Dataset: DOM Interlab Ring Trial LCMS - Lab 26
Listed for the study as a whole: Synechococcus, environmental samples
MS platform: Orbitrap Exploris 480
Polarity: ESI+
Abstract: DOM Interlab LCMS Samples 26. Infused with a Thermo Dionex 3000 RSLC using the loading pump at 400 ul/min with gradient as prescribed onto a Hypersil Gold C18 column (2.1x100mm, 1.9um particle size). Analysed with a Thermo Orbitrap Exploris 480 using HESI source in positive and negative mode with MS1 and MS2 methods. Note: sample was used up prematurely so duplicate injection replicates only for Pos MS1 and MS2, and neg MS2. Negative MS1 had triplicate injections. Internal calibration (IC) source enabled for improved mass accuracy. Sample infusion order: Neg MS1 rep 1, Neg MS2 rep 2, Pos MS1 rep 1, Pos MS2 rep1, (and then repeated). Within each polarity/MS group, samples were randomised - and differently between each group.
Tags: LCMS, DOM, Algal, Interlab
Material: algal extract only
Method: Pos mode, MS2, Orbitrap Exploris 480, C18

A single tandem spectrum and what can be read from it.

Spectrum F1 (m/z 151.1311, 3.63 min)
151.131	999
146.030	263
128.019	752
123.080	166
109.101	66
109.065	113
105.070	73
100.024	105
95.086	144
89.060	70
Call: Formula: undetermined. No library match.
